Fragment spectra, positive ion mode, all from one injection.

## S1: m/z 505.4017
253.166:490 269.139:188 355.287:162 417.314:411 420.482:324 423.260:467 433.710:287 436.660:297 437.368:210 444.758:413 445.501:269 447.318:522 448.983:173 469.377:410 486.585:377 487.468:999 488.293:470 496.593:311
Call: Tentative composition C30H53N2O4+. A better scan would help confirm this. Much of the strong signal is not assigned to this ion. tR 1778 s.

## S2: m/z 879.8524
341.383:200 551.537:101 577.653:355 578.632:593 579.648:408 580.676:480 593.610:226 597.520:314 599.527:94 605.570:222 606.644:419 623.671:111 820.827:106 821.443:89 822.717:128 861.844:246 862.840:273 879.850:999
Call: Tentative composition C55H111N2O5+. Another ion of the same compound would help confirm this. tR 1771 s.

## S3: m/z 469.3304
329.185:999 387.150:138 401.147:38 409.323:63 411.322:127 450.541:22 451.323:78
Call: Tentative composition C28H46NaO4+. A better scan would help confirm this. Much of the strong signal is not assigned to this ion. tR 1820 s.

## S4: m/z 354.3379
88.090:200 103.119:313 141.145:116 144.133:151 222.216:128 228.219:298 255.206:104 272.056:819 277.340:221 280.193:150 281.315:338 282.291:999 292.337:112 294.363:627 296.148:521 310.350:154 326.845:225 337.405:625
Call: The ion is C22H44NO2+. A better scan would help confirm this. Much of the strong signal is not assigned to this ion. tR 1821 s.

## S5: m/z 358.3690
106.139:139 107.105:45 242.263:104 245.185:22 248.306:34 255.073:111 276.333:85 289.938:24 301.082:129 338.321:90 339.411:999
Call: Tentative composition C22H48NO2+. Much of the strong signal is not assigned to this ion. tR 1777 s.

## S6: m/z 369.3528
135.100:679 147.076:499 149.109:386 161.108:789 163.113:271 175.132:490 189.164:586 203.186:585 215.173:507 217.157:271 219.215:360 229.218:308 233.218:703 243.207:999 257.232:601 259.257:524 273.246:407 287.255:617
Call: The ion is C27H45+. A better scan would help confirm this. Much of the strong signal is not assigned to this ion. tR 1784 s.

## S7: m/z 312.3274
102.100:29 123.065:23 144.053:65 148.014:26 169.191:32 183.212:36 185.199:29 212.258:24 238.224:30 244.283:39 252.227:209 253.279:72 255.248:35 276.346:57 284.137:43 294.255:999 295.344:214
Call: Tentative composition C20H42NO+. Much of the strong signal is not assigned to this ion. tR 1815 s.

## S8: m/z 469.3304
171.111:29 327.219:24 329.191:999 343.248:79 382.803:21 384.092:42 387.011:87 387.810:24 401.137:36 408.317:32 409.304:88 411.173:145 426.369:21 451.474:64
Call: Tentative composition C28H46NaO4+. A better scan would help confirm this. Much of the strong signal is not assigned to this ion. tR 1783 s.

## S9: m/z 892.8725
341.322:644[C25H41+] 342.334:281 593.554:32 605.603:661 606.623:999[C40H80NO2+] 619.545:40 810.843:40 824.446:30 834.903:32 874.841:69
Call: Tentative composition C57H114NO5+. A better scan would help confirm this. Estimated probability 0.81. tR 1795 s.

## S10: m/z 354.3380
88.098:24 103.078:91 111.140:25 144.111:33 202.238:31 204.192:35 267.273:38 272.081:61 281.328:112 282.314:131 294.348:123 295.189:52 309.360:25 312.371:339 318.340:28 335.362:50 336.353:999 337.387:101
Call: The ion is C22H44NO2+. A better scan would help confirm this. Much of the strong signal is not assigned to this ion. tR 1785 s.

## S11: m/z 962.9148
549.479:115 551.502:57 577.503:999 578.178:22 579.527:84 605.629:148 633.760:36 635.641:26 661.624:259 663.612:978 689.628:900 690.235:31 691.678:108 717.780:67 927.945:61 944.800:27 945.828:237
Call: Tentative composition C61H120NO6+. A better scan would help confirm this. tR 1803 s.

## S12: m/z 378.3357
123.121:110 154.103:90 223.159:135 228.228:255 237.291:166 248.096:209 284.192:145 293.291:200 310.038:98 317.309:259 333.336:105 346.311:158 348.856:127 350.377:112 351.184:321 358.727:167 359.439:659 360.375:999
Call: The ion is C22H45NNaO2+. Another ion of the same compound would help confirm this. Much of the strong signal is not assigned to this ion. tR 1812 s.

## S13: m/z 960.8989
549.512:112 575.648:26 577.546:799 603.542:77 605.567:185 631.707:39 633.592:107 659.620:190[C40H83O6+] 661.655:999 687.657:636[C45H85NO3+•] 689.765:93 715.716:46 924.901:50 925.830:282 943.288:221 943.900:712[C61H117NO5+•] 944.608:23
Call: Tentative composition C61H118NO6+. Estimated probability 0.78. tR 1770 s.

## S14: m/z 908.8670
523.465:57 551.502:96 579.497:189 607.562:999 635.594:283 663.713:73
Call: Tentative composition C57H114NO6+. tR 1777 s.

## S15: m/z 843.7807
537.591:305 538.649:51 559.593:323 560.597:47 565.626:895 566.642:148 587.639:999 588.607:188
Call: Tentative composition C53H104NaO5+. Another ion of the same compound would help confirm this. tR 1768 s.

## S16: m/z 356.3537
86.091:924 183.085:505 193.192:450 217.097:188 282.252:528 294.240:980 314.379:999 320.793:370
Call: Tentative composition C22H46NO2+. Much of the strong signal is not assigned to this ion. tR 1790 s.

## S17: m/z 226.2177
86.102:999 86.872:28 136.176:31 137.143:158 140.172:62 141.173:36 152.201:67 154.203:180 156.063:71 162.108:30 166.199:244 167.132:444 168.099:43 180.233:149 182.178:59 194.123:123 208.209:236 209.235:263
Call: Tentative composition C14H28NO+. A better scan would help confirm this. Much of the strong signal is not assigned to this ion. tR 1789 s.

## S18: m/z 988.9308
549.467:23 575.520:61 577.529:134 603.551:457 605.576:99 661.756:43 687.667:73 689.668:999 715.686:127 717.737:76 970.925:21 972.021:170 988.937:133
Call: The ion is C63H122NO6+. A better scan would help confirm this. tR 1801 s.

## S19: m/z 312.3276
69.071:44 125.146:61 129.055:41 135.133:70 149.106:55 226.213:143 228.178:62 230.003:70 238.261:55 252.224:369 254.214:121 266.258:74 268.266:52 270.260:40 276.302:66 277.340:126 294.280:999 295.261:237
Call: The ion is C20H42NO+. A better scan would help confirm this. Much of the strong signal is not assigned to this ion. tR 1790 s.

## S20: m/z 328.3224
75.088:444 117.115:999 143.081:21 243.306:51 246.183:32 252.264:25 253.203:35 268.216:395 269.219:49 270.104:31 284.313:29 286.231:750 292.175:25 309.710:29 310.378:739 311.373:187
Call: The ion is C20H42NO2+. Much of the strong signal is not assigned to this ion. tR 1792 s.

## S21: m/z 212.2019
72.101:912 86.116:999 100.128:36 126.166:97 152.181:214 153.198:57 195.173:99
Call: Tentative composition C13H26NO+. A better scan would help confirm this. Much of the strong signal is not assigned to this ion. tR 1816 s.

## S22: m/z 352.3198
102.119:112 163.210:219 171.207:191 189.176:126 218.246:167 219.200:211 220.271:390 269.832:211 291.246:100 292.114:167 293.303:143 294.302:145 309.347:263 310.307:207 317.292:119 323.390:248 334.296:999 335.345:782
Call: Tentative composition C20H43NNaO2+. Another ion of the same compound would help confirm this. Much of the strong signal is not assigned to this ion. tR 1781 s.

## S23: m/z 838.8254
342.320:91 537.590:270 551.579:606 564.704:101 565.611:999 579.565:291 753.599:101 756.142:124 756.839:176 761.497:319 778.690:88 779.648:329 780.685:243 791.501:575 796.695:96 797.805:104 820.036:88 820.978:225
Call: Tentative composition C53H108NO5+. tR 1769 s.

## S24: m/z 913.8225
545.541:77 573.544:88 579.573:22 601.595:178[C41H77O2+] 607.641:138[C41H83O2+] 629.622:999[C41H82NaO2+] 635.663:58 657.672:312 685.682:103
Call: Tentative composition C57H110NaO6+. tR 1780 s.

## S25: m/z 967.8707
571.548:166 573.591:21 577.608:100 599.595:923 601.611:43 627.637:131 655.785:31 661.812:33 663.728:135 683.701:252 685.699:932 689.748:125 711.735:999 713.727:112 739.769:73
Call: The ion is C61H116NaO6+. Another ion of the same compound would help confirm this. tR 1805 s.

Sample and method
Organism: Homo sapiens
Mass spectrometer: LTQ Orbitrap Velos
Sample: time: 48 h; strain: HEK293T; material: cells; treatment: viral protein orf10 plasmid
Study: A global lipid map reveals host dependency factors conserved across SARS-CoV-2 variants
